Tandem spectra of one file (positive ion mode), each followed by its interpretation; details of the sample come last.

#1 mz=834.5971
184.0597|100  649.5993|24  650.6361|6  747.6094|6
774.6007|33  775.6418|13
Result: Tentatively the lipid PC 40:6 (C48H84NO8P, [M+H]+). Elutes at 52.6 min.
Peak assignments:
  184.0597 = C8H10NO4+

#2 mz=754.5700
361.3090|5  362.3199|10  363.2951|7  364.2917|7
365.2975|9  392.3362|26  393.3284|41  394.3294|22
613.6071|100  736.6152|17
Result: Ion formula probably C43H81NO7P+. Elutes at 56.1 min.

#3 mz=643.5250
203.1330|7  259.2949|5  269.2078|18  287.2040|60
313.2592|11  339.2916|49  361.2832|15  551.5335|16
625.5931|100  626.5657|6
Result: Composition C41H71O5+; not identified further. This scan alone may not settle the call. Much of the strong signal is not assigned to this ion. Elutes at 56.7 min.

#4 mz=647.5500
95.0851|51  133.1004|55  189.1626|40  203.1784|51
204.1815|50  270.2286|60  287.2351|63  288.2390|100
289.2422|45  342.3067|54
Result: Low-mass fragments fit 133.1004 C10H13+, 95.0851 C7H11+. Elutes at 59.1 min.

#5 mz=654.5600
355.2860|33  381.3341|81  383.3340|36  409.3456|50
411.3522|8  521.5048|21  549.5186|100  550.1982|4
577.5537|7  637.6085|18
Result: Ion formula probably C39H76NO6+. This scan alone may not settle the call. Elutes at 60.7 min.

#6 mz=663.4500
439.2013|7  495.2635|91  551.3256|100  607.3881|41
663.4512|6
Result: Likely Tris(2,4-di-tert-butylphenyl)phosphate, CC(C)(C)c1ccc(OP(=O)(Oc2ccc(C(C)(C)C)cc2C(C)(C)C)Oc2ccc(C(C)(C)C)cc2C(C)(C)C)c(C(C)(C)C)c1 (C42H63O4P, [M+H]+). Elutes at 61.1 min.
Structure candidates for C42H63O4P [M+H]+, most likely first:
  Tris(2,4-di-tert-butylphenyl)phosphate, CC(C)(C)c1ccc(OP(=O)(Oc2ccc(C(C)(C)C)cc2C(C)(C)C)Oc2ccc(C(C)(C)C)cc2C(C)(C)C)c(C(C)(C)C)c1, p=80%
  tris(3,5-ditert-butylphenyl) phosphate, CC(C)(C)c1cc(OP(=O)(Oc2cc(C(C)(C)C)cc(C(C)(C)C)c2)Oc2cc(C(C)(C)C)cc(C(C)(C)C)c2)cc(C(C)(C)C)c1, p=4%
  something else, p=16%
Peak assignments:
  439.2013 = C26H32O4P+
  495.2635 = C30H40O4P+
  551.3256 = C34H48O4P+
  607.3881 = C38H56O4P+ (loss of C4H8)
  663.4512 = C42H64O4P+ precursor

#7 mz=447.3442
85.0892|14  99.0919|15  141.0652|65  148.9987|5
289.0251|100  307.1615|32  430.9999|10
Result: Low-mass fragments fit 141.0652 C6H9N2O2+, 99.0919 C5H11N2+. Elutes at 61.5 min.

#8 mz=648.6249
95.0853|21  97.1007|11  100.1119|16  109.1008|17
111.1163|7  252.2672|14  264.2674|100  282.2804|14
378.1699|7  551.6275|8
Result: Probably Cer 42:2;O2, C42H81NO3, as [M+H]+. Elutes at 61.9 min.
Peak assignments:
  95.0853 = C7H11+
  97.1007 = C7H13+
  100.1119 = C6H14N+
  109.1008 = C8H13+
  111.1163 = C8H15+
  252.2672 = C17H34N+
  264.2674 = C18H34N+

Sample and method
Organism or sample type: Mus musculus
MS platform: LTQ Orbitrap Velos
Run details: time: 4 days; material: lung; method: lipidomics LC-MS/MS positive mode, LTQ Orbitrap Velos; treatment: mock infection (PBS)
Study: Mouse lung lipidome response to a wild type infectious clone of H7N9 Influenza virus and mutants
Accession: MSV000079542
